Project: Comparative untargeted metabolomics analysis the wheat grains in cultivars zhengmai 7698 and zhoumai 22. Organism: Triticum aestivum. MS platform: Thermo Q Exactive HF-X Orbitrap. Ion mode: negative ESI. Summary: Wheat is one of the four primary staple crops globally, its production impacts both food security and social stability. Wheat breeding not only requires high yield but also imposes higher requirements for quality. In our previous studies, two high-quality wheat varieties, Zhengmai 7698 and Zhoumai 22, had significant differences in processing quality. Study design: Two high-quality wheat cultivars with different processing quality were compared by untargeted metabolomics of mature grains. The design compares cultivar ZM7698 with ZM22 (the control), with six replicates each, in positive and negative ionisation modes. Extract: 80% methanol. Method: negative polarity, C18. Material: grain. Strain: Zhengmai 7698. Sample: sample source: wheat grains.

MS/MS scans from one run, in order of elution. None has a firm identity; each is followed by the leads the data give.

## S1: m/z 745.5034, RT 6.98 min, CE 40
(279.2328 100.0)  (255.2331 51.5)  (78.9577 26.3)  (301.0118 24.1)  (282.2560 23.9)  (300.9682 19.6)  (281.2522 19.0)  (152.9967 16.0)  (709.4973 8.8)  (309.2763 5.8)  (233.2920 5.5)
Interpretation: Composition C40H74O10P-; not identified further. A better scan would help confirm this.

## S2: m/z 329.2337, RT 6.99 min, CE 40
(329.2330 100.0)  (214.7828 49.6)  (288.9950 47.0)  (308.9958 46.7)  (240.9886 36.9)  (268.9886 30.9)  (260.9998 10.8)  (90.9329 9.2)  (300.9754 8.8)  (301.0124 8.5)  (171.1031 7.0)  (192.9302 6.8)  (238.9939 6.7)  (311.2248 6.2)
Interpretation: Tentative composition C18H33O5-. A better scan would help confirm this. Some main peaks are unassigned, so the spectrum may be mixed. The spectrum may be mixed.

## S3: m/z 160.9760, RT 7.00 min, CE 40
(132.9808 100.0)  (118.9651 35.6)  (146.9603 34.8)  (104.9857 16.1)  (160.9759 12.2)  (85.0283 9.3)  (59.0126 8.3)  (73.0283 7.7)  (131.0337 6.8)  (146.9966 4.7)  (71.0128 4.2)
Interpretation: Mass differences fit CO to 132.9808, C2H2O to 118.9651.

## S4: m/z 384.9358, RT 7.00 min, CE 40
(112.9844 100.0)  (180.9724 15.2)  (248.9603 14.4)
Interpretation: Probably not a sample metabolite as such: salt cluster ion, C6O6F9Na2-. (p = 0.96)

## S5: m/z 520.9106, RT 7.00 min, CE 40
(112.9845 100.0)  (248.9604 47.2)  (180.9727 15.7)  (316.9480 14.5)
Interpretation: Likely inorganic or metal-containing ion. (p = 0.80)

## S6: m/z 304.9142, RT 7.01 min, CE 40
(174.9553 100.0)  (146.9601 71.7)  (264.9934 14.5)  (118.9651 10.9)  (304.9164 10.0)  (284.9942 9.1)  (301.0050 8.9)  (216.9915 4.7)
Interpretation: Likely inorganic or metal-containing ion. (p = 0.80) The spectrum may be mixed.

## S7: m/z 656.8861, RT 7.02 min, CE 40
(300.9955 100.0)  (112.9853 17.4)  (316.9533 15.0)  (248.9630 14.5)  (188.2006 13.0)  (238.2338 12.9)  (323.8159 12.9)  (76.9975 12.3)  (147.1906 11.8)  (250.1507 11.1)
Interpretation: Likely inorganic or metal-containing ion. (p = 0.80)

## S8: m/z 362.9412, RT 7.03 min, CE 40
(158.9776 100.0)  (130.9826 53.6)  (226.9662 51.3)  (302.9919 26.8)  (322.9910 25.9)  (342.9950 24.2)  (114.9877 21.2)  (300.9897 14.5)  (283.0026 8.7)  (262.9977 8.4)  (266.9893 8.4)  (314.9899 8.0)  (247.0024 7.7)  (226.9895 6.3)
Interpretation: Likely inorganic or metal-containing ion. (p = 0.80) The spectrum may be mixed.

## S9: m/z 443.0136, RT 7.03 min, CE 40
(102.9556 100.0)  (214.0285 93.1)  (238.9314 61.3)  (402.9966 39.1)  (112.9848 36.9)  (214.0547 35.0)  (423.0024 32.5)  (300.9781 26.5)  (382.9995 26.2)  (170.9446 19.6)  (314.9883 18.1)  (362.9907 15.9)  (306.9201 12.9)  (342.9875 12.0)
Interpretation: Likely inorganic or metal-containing ion. A better scan would help confirm this. (p = 0.78) The spectrum may be mixed.

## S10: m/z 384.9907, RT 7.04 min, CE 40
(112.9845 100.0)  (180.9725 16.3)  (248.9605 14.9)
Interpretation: Likely inorganic or metal-containing ion. (p = 0.80) The spectrum may be mixed.

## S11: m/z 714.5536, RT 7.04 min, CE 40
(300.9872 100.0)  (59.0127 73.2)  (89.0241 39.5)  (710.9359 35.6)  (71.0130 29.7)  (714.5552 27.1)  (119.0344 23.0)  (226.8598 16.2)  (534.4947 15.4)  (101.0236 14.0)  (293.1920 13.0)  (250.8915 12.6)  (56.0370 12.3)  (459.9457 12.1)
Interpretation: Tentative composition C40H76NO9-. A better scan would help confirm this.

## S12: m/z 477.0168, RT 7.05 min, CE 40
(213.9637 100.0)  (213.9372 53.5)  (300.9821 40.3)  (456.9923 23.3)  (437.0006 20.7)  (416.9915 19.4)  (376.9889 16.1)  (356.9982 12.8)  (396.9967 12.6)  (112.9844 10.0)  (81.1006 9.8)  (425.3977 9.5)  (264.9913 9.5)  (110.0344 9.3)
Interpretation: Mass differences fit C6H8O6 to 300.9821. The spectrum may be mixed.

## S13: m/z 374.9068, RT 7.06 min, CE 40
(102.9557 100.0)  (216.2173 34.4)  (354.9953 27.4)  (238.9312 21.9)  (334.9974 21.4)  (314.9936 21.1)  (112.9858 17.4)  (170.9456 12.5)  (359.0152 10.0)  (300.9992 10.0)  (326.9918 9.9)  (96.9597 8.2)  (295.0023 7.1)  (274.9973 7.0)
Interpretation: Probably not a sample metabolite as such: salt cluster ion, C5H5O10ClNa5-. (p = 0.78) The spectrum may be mixed.

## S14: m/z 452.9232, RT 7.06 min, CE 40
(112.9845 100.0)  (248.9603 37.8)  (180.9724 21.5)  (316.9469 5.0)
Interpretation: Likely inorganic or metal-containing ion. (p = 0.80)

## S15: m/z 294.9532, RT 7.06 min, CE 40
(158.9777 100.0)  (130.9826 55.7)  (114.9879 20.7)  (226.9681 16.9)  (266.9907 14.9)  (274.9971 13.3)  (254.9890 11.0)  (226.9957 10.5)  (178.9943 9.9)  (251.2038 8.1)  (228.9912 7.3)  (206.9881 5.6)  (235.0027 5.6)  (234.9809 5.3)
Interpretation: Likely inorganic or metal-containing ion. A better scan would help confirm this. (p = 0.78) The spectrum may be mixed.

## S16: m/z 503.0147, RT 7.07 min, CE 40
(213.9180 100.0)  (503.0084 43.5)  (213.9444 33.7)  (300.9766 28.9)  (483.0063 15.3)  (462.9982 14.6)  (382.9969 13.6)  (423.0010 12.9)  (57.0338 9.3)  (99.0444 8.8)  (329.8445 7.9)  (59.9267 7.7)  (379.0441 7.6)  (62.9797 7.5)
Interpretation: Not annotated. The spectrum may be mixed.

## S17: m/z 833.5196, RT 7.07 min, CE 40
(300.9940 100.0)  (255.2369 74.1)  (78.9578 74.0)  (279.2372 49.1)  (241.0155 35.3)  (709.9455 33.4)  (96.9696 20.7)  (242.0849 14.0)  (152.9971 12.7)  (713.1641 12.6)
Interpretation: Likely formula C43H79O13P ([M-H]-, ion C43H78O13P-).

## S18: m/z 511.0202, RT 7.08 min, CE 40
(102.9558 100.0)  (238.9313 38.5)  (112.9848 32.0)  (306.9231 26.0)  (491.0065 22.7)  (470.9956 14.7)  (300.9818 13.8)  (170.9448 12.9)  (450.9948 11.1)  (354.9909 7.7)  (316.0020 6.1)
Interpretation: Likely inorganic or metal-containing ion. (p = 0.80) The spectrum may be mixed.

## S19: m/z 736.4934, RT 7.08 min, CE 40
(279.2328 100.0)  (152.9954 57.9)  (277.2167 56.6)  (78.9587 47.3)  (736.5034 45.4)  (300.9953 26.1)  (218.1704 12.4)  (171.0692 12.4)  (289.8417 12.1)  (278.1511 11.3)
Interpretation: Composition C41H71NO8P-; not identified further. Likely class: Glycerophospholipids. (p = 0.99).
Peaks: 78.9587 O3P- | 152.9954 C3H6O5P- | 277.2167 C18H29O2- | 278.1511 C12H25NO4P-

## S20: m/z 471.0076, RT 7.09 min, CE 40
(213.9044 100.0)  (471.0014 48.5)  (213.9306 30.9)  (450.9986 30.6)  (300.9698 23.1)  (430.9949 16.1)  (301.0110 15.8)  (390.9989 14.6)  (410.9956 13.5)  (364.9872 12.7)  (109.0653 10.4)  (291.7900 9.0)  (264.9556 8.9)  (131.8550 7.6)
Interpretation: Mass differences fit HF to 450.9986. The spectrum may be mixed.

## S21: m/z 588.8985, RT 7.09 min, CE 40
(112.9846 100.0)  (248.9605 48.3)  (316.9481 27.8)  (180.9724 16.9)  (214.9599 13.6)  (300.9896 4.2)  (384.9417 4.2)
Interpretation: Likely inorganic or metal-containing ion. (p = 0.80)

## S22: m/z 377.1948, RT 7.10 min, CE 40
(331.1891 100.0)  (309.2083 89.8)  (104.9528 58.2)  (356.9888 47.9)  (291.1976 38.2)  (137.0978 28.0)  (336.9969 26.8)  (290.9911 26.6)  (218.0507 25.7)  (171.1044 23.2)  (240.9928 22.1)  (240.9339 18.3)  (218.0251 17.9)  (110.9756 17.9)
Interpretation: Composition C19H30NaO6-; not identified further. This ion alone may not settle the call.

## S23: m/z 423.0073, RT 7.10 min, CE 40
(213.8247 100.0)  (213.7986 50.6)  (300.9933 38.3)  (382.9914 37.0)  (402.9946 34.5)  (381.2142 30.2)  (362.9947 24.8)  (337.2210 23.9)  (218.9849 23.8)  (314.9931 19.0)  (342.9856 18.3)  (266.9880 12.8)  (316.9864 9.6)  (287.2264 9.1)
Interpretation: Likely inorganic or metal-containing ion. A better scan would help confirm this. (p = 0.78) The spectrum may be mixed.

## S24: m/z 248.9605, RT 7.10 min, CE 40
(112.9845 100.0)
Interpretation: Probably not a sample metabolite as such: salt cluster ion, C4O4F6Na-. (p = 0.97)

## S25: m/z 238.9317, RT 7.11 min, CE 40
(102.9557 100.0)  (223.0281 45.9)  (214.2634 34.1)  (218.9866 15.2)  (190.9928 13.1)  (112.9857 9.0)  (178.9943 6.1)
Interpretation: Probably not a sample metabolite as such: salt cluster ion, C3H3O6ClNa3-. (p = 0.93)

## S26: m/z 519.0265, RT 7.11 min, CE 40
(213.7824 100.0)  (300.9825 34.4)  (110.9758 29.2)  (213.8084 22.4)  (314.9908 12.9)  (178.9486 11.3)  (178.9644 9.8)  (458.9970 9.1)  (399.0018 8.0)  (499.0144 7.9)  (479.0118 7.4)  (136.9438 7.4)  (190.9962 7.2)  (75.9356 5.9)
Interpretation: Likely inorganic or metal-containing ion. (p = 0.65) The spectrum may be mixed.

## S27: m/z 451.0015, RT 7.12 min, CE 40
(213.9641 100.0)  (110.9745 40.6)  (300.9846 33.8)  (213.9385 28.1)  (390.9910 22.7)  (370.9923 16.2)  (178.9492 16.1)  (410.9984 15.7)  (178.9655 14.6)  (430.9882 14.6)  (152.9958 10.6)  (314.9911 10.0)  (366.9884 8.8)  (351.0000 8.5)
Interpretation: Likely inorganic or metal-containing ion. A better scan would help confirm this. (p = 0.78) The spectrum may be mixed.

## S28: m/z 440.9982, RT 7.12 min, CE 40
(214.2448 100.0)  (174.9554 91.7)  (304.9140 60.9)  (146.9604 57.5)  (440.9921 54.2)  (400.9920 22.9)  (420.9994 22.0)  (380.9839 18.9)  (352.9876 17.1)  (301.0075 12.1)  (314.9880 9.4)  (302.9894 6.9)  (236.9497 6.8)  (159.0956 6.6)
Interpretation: Likely inorganic or metal-containing ion. (p = 0.80) The spectrum may be mixed.

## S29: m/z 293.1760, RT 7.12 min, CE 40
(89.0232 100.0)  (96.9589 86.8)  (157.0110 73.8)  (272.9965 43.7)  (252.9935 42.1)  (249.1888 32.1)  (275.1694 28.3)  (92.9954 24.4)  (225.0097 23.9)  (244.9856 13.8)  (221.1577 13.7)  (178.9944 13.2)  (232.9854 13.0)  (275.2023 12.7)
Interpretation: No annotation. The spectrum may be mixed.
